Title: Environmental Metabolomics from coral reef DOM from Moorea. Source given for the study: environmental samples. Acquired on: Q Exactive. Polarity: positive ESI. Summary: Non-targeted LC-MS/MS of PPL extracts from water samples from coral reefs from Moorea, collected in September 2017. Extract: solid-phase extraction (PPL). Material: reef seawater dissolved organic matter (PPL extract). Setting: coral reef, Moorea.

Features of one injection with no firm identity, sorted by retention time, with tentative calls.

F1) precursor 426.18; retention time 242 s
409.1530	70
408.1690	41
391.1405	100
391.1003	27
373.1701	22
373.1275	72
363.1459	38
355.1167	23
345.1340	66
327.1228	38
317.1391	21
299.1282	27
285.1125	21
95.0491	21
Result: Small ions: 95.0491 C6H7O+. No formula scored well. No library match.

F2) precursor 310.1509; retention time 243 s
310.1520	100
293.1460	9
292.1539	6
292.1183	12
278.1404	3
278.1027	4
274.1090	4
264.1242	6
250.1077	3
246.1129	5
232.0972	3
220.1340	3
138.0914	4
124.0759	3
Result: Small ions: 138.0914 C8H12NO+, 124.0759 C7H10NO+. No formula scored well. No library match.

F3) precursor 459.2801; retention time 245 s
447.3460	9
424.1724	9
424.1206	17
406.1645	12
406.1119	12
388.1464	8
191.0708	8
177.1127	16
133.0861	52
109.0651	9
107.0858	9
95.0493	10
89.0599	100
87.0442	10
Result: Small ions: 133.0861 C6H13O3+, 109.0651 C7H9O+, 107.0858 C8H11+, 95.0493 C6H7O+, 89.0599 C4H9O2+, 87.0442 C4H7O2+. Commonly read as 133.0861 (polyethylene glycol unit), 89.0599 (polyethylene glycol unit), though other structures fit. No formula scored well. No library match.

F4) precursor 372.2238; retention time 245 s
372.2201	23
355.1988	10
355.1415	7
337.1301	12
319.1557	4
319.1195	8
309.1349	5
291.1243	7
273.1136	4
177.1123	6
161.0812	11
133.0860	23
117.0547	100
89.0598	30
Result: Small ions: 133.0860 C6H13O3+, 117.0547 C5H9O3+, 89.0598 C4H9O2+. Commonly read as 133.0860 (polyethylene glycol unit), 89.0598 (polyethylene glycol unit), though other structures fit. No formula scored well. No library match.

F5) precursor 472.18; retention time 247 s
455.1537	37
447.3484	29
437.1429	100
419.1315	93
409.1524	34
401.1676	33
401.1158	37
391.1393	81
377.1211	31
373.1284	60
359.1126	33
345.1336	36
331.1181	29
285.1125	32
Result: No formula scored well. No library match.

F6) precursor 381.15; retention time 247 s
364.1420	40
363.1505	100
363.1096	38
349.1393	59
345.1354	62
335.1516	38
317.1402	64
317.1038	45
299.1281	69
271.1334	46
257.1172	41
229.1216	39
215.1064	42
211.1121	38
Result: No formula scored well. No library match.

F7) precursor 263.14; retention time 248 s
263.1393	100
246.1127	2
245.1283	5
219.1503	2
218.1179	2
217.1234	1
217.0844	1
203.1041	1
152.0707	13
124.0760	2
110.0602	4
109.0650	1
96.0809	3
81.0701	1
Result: Small ions: 152.0707 C8H10NO2+, 124.0760 C7H10NO+, 110.0602 C6H8NO+, 109.0650 C7H9O+, 96.0809 C6H10N+, 81.0701 C6H9+. No formula scored well. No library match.

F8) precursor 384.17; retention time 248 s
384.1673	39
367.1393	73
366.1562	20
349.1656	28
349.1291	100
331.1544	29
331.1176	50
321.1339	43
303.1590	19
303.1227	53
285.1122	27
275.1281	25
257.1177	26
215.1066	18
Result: Reads as metal adduct ion. This scan alone may not settle the call. Estimated probability 0.69.

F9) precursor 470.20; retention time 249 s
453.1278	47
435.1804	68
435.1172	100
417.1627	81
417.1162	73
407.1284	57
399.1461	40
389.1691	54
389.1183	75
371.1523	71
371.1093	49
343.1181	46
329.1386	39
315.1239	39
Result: No formula scored well. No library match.

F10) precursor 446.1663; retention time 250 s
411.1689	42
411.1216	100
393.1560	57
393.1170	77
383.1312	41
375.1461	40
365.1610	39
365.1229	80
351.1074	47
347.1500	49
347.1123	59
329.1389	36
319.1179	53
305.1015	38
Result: No formula scored well. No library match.

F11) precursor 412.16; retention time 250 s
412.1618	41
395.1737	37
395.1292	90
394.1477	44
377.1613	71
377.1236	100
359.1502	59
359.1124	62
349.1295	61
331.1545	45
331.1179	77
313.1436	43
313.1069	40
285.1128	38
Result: No formula scored well. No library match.

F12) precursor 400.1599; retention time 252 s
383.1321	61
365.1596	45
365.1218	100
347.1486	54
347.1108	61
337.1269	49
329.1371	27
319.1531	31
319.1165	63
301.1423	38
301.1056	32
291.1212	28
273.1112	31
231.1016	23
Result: No formula scored well. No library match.

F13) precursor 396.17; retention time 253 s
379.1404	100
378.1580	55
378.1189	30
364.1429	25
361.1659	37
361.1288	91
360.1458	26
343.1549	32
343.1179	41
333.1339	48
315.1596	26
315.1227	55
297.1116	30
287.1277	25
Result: Reads as metal adduct ion. Estimated probability 0.68.

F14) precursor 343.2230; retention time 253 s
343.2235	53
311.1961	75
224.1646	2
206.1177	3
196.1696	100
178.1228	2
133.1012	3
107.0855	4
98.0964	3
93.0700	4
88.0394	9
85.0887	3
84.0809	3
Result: Small ions: 88.0394 C3H6NO2+. No formula scored well. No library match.

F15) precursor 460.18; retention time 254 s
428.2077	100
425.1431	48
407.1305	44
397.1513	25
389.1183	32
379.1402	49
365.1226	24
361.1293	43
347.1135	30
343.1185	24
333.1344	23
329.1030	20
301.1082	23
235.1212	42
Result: No formula scored well. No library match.

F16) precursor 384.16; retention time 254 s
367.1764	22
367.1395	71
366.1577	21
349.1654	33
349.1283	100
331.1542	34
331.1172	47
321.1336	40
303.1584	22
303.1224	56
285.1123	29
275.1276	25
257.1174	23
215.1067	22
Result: Reads as calcium adduct ion (CaC13H32N2O6S+). Estimated probability 0.72.

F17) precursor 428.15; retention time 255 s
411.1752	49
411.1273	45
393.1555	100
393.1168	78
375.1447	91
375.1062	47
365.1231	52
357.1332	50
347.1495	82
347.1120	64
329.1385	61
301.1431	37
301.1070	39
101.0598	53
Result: Small ions: 101.0598 C5H9O2+. No formula scored well. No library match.

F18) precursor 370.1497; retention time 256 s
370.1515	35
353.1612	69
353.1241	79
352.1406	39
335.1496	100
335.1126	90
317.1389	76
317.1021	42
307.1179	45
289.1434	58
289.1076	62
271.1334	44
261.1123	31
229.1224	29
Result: No formula scored well. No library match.

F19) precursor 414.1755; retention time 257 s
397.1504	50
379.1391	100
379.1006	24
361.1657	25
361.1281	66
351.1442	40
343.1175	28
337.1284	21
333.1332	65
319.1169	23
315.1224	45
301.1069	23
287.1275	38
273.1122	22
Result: No formula scored well. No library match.

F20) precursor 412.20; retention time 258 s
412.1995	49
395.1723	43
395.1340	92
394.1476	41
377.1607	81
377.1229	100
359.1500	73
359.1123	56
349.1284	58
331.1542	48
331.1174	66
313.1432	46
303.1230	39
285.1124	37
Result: No formula scored well. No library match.

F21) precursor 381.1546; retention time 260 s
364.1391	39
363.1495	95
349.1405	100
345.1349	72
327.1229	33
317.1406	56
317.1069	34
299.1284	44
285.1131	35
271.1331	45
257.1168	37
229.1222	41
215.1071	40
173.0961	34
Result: No formula scored well. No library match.

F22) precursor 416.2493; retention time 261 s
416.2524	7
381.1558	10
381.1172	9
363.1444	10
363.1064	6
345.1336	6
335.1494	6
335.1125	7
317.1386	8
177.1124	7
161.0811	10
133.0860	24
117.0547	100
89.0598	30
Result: Small ions: 161.0811 C7H13O4+, 133.0860 C6H13O3+, 117.0547 C5H9O3+, 89.0598 C4H9O2+. Commonly read as 133.0860 (polyethylene glycol unit), 89.0598 (polyethylene glycol unit), though other structures fit. No formula scored well. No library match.

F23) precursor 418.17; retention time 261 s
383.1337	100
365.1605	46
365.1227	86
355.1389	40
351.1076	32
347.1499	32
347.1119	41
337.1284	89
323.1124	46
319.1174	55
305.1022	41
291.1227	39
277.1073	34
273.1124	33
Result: No formula scored well. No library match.

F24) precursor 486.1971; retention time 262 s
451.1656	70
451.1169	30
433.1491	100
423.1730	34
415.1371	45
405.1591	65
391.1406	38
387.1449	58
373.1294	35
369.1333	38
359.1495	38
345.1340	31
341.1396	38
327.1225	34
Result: No formula scored well. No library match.

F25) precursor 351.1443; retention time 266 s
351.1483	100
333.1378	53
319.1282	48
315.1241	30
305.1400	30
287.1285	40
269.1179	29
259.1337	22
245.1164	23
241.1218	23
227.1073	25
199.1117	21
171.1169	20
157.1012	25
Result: Small ions: 171.1169 C13H15+, 157.1012 C12H13+. No formula scored well. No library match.

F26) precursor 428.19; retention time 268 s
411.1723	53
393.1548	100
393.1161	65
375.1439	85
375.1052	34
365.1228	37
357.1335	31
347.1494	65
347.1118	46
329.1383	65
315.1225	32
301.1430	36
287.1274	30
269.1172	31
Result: No formula scored well. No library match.

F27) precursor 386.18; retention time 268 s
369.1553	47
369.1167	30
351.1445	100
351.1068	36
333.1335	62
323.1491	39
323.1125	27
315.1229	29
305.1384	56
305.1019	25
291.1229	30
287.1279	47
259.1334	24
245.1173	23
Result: No formula scored well. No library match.

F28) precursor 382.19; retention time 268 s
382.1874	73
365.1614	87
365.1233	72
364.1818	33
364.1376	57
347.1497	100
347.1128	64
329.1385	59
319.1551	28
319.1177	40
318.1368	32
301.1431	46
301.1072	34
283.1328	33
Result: Reads as metal adduct ion. Estimated probability 0.83.

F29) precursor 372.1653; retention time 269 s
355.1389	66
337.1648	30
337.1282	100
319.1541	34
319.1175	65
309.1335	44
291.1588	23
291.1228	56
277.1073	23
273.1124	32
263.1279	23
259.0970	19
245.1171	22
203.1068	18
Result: No formula scored well. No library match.
